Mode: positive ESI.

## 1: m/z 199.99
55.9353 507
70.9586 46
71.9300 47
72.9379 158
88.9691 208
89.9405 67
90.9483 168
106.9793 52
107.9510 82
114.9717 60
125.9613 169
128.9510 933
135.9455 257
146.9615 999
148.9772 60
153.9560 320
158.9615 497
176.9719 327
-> Reads as inorganic or metal-containing ion. Estimated probability 0.80. Eluted at 3.3 min.

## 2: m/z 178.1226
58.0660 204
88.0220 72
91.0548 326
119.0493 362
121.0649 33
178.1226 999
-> Low-mass fragments fit 121.0649 C8H9O+, 91.0548 C7H7+. Eluted at 3.2 min.

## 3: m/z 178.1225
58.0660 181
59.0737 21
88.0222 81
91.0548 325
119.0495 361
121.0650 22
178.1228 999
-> Low-mass fragments fit 121.0650 C8H9O+, 91.0548 C7H7+. Eluted at 3.3 min.

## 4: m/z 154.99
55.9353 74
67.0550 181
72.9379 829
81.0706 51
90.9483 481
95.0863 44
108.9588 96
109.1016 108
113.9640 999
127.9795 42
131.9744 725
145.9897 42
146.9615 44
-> Reads as inorganic or metal-containing ion. Estimated probability 0.80. Eluted at 3.3 min.

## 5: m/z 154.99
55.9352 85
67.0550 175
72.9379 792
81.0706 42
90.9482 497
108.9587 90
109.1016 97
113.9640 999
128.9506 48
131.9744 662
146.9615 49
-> Reads as inorganic or metal-containing ion. Estimated probability 0.80. Eluted at 3.2 min.

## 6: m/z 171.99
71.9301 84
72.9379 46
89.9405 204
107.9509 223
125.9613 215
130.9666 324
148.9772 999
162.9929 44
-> Reads as inorganic or metal-containing ion. Estimated probability 0.80. Eluted at 3.3 min.

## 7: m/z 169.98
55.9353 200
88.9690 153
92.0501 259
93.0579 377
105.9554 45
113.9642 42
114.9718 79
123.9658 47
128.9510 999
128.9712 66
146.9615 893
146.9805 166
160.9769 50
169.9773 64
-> Reads as inorganic or metal-containing ion. Estimated probability 0.80. Eluted at 3.2 min.

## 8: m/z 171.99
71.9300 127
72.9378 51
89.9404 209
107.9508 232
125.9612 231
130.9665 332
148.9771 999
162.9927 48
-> Reads as inorganic or metal-containing ion. Estimated probability 0.80. Eluted at 3.2 min.

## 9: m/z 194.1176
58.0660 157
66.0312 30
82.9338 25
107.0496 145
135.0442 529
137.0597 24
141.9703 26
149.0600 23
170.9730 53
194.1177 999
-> Low-mass fragments fit 107.0496 C7H7O+. Eluted at 3.3 min.

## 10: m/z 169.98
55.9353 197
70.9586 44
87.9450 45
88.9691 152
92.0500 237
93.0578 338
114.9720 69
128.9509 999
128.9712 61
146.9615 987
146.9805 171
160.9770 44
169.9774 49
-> Reads as inorganic or metal-containing ion. Estimated probability 0.80. Eluted at 3.3 min.

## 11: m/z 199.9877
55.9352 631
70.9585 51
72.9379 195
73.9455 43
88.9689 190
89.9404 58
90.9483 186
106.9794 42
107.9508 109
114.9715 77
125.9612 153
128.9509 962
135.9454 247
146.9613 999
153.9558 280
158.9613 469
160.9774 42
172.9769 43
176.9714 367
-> Reads as inorganic or metal-containing ion. Estimated probability 0.80. Eluted at 3.2 min.

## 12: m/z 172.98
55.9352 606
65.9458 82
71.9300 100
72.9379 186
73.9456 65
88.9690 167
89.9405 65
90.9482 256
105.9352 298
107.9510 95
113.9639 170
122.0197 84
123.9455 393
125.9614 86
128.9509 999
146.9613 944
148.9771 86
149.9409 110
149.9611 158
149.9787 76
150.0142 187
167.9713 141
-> Reads as inorganic or metal-containing ion. Estimated probability 0.80. Eluted at 3.2 min.

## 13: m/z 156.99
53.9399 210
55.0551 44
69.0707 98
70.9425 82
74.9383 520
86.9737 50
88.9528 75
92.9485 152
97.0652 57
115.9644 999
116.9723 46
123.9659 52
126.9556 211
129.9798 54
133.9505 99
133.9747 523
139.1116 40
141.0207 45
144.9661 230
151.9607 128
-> Reads as inorganic or metal-containing ion. Estimated probability 0.80. Eluted at 3.3 min.

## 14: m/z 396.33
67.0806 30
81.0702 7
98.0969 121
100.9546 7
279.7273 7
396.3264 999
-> Low-mass fragments fit 98.0969 C6H12N+, 81.0702 C6H9+. Eluted at 3.3 min.

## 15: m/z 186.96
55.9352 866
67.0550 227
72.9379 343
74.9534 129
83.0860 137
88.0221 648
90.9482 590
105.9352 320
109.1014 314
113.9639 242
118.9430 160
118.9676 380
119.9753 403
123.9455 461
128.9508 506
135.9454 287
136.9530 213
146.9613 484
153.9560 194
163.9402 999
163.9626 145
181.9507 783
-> Reads as inorganic or metal-containing ion. Estimated probability 0.80. Eluted at 3.2 min.

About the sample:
Sample origin: Arthrinium phaeospermum
Instrument: Q Exactive Plus
Preparation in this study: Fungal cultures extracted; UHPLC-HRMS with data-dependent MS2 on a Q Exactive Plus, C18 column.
Method: UHPLC-HRMS ddMS2 C18 Q Exactive Plus
Project: environmental fungi dataset 01
Tags: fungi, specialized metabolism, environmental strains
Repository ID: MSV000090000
